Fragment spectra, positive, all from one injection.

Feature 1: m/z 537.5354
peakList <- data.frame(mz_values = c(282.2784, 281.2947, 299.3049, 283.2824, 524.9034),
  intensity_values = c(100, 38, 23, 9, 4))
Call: [M+H]+ of C34H68N2O2; a weak lead is N-[2-(hexadecanoylamino)ethyl]hexadecanamide, CCCCCCCCCCCCCCCC(=O)NCCNC(=O)CCCCCCCCCCCCCCC or something close to it. Class: Fatty Acyls. Observed at 10.3 min.
Peak assignments: 281.2947: C18H37N2+; 282.2784: C18H36NO+; 299.3049: C18H39N2O+
Chance of each structure for C34H68N2O2 [M+H]+: N-[2-(hexadecanoylamino)ethyl]hexadecanamide, CCCCCCCCCCCCCCCC(=O)NCCNC(=O)CCCCCCCCCCCCCCC 68%; other 32%

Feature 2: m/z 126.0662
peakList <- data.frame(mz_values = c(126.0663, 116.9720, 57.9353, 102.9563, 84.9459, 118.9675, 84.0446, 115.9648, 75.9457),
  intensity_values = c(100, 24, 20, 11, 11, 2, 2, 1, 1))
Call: Best ion formula, uncertain: C5H8N3O+. Observed at 10.3 min.

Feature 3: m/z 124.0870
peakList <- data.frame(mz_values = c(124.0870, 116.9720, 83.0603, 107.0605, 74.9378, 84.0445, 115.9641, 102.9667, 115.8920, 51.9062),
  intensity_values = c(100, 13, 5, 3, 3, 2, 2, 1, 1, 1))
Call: Composition C6H10N3+; not identified further. A better scan would help confirm this. Observed at 10.4 min.

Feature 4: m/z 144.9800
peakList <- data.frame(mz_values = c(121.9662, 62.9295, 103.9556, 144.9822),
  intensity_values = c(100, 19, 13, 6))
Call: Likely inorganic or metal-containing ion. A better scan would help confirm this. Observed at 10.4 min.

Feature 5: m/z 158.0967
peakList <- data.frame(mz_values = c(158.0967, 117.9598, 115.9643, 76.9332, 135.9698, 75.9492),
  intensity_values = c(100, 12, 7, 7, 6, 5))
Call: Likely inorganic or metal-containing ion. A better scan would help confirm this. Observed at 10.4 min.

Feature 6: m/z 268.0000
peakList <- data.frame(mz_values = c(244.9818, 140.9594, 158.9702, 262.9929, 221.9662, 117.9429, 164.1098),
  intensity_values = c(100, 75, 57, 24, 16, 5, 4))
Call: Likely inorganic or metal-containing ion. Observed at 10.5 min.

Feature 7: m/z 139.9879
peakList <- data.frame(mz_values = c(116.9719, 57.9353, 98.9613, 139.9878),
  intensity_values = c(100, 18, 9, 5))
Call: Likely inorganic or metal-containing ion. Observed at 10.5 min.

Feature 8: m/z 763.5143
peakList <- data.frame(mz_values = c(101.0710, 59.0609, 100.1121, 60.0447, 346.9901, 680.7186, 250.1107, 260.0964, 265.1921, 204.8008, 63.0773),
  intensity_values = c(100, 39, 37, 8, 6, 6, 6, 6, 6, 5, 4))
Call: Fragments with one fitting formula: 101.0710 C4H9N2O+, 100.1121 C6H14N+, 60.0447 C2H6NO+, 59.0609 C2H7N2+. Observed at 10.5 min.

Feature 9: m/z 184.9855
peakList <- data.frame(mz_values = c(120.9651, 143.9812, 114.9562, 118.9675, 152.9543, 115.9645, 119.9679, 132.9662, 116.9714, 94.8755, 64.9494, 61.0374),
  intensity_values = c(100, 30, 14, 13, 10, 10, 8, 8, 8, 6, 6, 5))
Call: Likely inorganic or metal-containing ion. Observed at 10.6 min.

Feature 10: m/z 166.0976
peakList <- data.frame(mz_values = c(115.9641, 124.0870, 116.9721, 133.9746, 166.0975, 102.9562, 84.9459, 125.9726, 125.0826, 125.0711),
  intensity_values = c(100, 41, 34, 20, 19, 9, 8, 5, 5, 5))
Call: Composition C8H12N3O+; not identified further. A better scan would help confirm this. Much of the strong signal is not assigned to this ion. Observed at 10.6 min.

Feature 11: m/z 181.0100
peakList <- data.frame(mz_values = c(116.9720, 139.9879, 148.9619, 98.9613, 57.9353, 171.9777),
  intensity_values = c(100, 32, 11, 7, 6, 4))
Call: Likely inorganic or metal-containing ion. Observed at 10.6 min.

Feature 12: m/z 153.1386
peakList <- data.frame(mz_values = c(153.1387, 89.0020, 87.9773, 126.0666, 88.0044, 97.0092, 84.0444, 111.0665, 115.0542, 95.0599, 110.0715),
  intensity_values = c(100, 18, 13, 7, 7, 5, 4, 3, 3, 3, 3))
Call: Best ion formula, uncertain: C9H17N2+. A better scan would help confirm this. Observed at 10.8 min.

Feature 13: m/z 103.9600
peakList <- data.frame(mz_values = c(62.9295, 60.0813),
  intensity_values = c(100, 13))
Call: Likely inorganic or metal-containing ion. A better scan would help confirm this. Observed at 10.9 min.

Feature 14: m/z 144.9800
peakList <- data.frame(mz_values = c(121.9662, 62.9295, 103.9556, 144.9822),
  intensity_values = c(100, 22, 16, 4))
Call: Likely inorganic or metal-containing ion. A better scan would help confirm this. Observed at 10.9 min.

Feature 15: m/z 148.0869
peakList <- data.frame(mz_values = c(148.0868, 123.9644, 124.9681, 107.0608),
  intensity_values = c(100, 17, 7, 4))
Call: Composition C8H10N3+; not identified further. A better scan would help confirm this. Observed at 10.9 min.

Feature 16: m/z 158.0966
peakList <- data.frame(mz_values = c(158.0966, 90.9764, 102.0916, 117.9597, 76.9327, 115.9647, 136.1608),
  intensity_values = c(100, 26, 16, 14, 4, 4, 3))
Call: Likely inorganic or metal-containing ion. A better scan would help confirm this. Observed at 10.9 min.

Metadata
Organism: Mus musculus
Acquired on: Q Exactive
Preparation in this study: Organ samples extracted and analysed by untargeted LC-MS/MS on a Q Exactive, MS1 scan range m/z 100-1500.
Material: lung
Sex: female
Dataset: ABX 3D Mouse Plates 22-28
Accession: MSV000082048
